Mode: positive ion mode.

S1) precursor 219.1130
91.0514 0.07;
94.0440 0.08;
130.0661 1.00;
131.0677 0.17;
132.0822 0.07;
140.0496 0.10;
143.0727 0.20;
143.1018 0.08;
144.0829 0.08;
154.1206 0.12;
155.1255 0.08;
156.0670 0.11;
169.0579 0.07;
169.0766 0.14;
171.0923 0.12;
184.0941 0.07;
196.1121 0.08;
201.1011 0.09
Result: Ion formula C12H15N2O2+; adduct and structure open. Elutes at 63 s.

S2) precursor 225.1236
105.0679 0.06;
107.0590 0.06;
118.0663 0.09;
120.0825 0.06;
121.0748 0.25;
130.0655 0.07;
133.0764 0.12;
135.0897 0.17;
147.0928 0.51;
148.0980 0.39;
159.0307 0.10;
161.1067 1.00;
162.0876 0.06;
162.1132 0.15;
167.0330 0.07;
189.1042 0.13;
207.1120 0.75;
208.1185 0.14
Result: Ion formula probably C11H17N2O3+. This ion alone may not settle the call. Elutes at 138 s.
Fragment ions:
- 207.1120 = C11H15N2O2+ (H2O lost)
- 161.1067 = C10H13N2+ (CH2O2 + H2O lost)
- 133.0764 = C8H9N2+ (C3H8O3 lost)
- 130.0655 = C9H8N+ (C2H9NO3 lost)

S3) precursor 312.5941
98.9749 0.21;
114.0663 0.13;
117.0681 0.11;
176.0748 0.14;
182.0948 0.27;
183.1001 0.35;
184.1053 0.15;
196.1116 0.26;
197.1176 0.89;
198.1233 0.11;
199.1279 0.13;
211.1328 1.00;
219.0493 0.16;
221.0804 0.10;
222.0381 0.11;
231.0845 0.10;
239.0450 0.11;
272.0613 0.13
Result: Unknown. Elutes at 215 s.

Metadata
Species: Mus musculus
MS platform: impact
Method: C18 RP-UHPLC, Bruker Maxis Impact, positive ESI
Extract: methanol-water (1:1)
Material: caecum tissue
Health: healthy
Title: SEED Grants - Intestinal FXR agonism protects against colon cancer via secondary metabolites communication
